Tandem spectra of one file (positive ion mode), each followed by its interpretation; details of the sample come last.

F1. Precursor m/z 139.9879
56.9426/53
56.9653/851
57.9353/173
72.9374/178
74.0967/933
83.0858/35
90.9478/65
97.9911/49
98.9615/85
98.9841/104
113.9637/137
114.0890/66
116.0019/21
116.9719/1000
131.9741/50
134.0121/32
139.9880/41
Likely inorganic or metal-containing ion. Retention 6.8 min.

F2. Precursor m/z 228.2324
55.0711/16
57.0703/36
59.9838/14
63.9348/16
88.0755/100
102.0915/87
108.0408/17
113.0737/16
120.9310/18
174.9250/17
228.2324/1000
Tentatively Tetradecanamide, CCCCCCCCCCCCCC(N)=O or a related isomer (C14H29NO, [M+H]+). This scan alone may not settle the call. Retention 6.8 min.
Ranked candidates for C14H29NO [M+H]+: Tetradecanamide, CCCCCCCCCCCCCC(N)=O (0.69); none of these (0.31)
Peak formulas, by exact mass: 57.0703 = C4H9+ (C10H21NO lost); 88.0755 = C4H10NO+ (C10H20 lost); 102.0915 = C5H12NO+ (C9H18 lost); 228.2324 = C14H30NO+ (precursor)

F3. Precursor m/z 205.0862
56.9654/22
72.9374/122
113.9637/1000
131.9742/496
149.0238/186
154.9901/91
Ion formula C12H13O3+; adduct and structure open. This scan alone may not settle the call. Much of the strong signal is not assigned to this ion. Retention 6.8 min.

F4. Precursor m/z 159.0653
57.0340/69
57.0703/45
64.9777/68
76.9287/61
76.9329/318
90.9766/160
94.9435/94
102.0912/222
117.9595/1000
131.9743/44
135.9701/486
Likely inorganic or metal-containing ion. Retention 6.8 min.

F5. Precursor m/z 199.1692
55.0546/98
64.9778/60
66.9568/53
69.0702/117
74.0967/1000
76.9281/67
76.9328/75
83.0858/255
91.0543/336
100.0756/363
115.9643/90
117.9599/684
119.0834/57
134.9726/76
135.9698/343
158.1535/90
Ion C12H23O2+, likely [M+H]+ of C12H22O2; structure open. Much of the strong signal is not assigned to this ion. Retention 6.8 min.

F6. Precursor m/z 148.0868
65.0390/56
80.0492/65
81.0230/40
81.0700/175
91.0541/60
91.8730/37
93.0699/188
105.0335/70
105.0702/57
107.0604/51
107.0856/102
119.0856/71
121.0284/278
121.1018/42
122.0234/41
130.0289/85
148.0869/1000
Ion C8H10N3+, likely [M+H]+ of C8H9N3; structure open. Retention 6.9 min.

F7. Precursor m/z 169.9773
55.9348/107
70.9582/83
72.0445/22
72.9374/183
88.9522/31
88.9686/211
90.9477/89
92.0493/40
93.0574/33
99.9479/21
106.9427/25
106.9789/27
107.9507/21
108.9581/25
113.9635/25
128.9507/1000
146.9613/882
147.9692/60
Likely inorganic or metal-containing ion. Retention 6.9 min.

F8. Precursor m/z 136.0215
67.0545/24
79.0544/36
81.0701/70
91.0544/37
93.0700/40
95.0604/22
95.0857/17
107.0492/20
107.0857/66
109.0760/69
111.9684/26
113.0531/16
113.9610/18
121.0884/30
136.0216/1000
Tentative composition C7H6NS+. Retention 6.9 min.

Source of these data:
Organism: Homo sapiens
Instrument: Q Exactive
Method: C18 positive mode Q Exactive
Extract: methanol-water (4:1)
Time: Visit1
Sampling clock time: 23:15
Material: blood plasma
Clinical group: sleep deprivation
Data set: ONR Primary - Human-Plasma
